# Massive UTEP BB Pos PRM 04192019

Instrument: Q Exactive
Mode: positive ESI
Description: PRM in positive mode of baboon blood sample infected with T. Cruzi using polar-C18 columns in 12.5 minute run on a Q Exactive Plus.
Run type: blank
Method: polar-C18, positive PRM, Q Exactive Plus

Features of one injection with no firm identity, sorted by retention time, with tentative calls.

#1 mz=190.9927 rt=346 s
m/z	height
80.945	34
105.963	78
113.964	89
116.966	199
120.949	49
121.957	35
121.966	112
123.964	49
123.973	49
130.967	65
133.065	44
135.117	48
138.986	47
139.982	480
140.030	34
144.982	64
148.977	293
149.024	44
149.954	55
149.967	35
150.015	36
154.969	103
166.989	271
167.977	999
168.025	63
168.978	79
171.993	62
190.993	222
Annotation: Likely inorganic or metal-containing ion. Estimated probability 0.80.

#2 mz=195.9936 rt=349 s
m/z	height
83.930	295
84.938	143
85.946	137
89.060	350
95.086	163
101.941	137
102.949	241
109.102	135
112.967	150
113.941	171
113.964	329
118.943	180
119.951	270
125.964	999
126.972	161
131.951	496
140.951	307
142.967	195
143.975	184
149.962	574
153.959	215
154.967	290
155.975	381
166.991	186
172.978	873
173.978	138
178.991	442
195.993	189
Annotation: Likely inorganic or metal-containing ion. Estimated probability 0.80.

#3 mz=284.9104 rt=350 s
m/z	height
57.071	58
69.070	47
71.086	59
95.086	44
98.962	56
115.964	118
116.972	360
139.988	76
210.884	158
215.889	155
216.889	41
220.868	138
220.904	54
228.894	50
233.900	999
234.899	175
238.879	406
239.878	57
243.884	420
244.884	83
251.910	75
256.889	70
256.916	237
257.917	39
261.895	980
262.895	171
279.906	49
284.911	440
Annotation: Likely inorganic or metal-containing ion. Estimated probability 0.80.

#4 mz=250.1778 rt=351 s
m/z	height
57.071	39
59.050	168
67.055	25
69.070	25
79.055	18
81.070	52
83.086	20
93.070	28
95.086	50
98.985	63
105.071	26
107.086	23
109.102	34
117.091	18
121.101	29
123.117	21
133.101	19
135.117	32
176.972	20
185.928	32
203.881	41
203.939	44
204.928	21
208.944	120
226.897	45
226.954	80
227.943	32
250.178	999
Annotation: Likely formula C13H25NO2 ([M+Na]+, ion C13H25NNaO2+). Another ion of the same compound would help confirm this. Estimated probability 0.75.

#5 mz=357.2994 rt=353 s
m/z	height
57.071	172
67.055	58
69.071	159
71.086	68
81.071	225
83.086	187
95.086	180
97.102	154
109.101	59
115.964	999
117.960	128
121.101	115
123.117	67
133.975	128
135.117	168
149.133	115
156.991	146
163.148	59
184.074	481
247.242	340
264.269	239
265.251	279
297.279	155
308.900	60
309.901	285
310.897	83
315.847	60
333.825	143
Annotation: Neutral losses: C2H4O2 to 297.279. By mass alone: 95.086 C7H11+, 83.086 C6H11+, 81.071 C6H9+.

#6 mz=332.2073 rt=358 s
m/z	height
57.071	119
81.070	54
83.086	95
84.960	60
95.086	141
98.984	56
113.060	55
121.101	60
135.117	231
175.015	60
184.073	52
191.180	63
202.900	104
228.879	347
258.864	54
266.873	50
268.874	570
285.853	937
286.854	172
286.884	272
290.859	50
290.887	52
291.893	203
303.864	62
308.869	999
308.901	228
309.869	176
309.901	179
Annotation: Best ion formula, uncertain: C16H30NO6+. This spectrum alone may not be enough to confirm it. Some main peaks are unassigned, so the spectrum may be mixed.

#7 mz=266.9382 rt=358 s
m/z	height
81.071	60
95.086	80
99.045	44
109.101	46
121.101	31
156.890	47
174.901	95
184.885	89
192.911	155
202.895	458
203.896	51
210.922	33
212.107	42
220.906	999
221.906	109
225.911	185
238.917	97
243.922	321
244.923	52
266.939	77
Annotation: Likely inorganic or metal-containing ion. Estimated probability 0.80.

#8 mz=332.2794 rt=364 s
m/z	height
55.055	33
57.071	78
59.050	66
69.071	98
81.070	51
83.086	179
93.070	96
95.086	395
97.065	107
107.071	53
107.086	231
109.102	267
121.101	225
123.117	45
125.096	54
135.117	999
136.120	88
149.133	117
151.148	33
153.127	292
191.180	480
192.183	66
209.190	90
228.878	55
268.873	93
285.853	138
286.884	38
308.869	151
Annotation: Likely formula C18H34O4 ([M+NH4]+, ion C18H38NO4+). Estimated probability 0.87.
Possible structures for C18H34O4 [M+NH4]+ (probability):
  CC(C)CC(C)(C#CC(C)(CC(C)C)OCCO)OCCO, p=29%
  not listed, p=71%

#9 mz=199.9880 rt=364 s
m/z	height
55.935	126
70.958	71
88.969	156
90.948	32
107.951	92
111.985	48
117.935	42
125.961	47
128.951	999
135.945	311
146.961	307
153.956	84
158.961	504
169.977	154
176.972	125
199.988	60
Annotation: Likely inorganic or metal-containing ion. Estimated probability 0.80.

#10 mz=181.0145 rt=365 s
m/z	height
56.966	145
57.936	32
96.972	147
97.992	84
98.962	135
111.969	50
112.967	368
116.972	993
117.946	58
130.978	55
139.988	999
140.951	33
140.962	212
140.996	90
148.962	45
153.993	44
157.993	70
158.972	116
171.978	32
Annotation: Likely inorganic or metal-containing ion. Estimated probability 0.80.

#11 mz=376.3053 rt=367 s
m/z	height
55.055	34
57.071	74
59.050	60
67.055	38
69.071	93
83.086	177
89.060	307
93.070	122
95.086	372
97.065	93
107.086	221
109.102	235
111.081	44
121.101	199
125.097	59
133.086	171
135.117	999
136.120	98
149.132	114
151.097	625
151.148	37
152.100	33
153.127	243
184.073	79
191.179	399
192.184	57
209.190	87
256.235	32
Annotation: Likely formula C20H38O5 ([M+NH4]+, ion C20H42NO5+). Estimated probability 0.89.

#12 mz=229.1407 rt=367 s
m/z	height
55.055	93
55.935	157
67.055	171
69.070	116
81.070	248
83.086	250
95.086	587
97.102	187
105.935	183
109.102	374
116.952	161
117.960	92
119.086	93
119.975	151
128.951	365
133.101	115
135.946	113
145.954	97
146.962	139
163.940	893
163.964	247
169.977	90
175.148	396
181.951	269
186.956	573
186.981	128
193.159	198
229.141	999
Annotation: Unassigned.

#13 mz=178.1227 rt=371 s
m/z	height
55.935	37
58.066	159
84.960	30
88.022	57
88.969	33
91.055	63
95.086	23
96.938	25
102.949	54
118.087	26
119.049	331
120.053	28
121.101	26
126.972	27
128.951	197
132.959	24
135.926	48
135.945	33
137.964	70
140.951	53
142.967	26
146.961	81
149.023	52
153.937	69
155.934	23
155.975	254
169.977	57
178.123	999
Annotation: Likely formula C11H16NO ([M]+, ion C11H16NO+).

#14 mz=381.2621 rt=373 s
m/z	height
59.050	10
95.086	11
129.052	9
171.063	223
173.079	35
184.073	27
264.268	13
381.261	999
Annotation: Best ion formula, uncertain: C20H38NaO5+. Estimated probability 0.67.

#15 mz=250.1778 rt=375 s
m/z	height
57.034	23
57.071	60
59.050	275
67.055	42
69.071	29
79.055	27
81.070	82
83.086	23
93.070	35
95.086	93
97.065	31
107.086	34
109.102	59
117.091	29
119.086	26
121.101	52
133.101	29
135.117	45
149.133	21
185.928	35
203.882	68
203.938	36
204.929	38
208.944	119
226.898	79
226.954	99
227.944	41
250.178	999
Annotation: Likely formula C13H25NO2 ([M+Na]+, ion C13H25NNaO2+). Another ion of the same compound would help confirm this. Estimated probability 0.76.
